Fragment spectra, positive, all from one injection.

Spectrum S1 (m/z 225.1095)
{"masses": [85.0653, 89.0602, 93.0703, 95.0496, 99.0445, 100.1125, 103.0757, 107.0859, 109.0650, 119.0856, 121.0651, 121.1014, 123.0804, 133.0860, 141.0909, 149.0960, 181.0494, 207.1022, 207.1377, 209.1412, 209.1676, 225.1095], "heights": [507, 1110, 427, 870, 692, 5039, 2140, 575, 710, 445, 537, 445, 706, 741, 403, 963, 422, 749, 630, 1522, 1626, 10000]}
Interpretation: Ion C10H18NaO4+, likely [M+Na]+ of C10H18O4; structure open. RT 84 s.

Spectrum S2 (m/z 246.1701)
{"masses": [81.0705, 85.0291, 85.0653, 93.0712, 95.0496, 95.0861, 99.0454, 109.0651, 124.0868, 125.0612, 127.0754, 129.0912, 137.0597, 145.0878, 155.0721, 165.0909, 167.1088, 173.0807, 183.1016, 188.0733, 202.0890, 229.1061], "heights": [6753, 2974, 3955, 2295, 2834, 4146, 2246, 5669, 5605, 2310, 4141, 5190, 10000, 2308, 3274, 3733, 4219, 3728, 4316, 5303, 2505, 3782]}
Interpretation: Ion formula probably C12H24NO4+. RT 84 s.

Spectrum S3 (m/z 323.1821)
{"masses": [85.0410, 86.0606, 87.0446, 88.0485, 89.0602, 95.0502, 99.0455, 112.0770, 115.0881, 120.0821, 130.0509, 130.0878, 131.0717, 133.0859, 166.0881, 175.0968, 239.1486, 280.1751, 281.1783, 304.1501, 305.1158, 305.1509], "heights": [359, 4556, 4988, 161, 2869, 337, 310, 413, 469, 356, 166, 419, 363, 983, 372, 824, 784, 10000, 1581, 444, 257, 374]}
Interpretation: Small ions: 89.0602 C4H9O2+, 87.0446 C4H7O2+, 86.0606 C4H8NO+. Possible markers: 89.0602 (polyethylene glycol unit). Candidate ion formulas, none certain: C13H27N2O7+ 0.16. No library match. RT 85 s.

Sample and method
Species: Homo sapiens
MS platform: Q Exactive
Preparation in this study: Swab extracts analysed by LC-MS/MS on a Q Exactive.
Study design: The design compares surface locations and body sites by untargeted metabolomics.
Area: right
Material: skin swab
Title: MS Human habitat Group 3
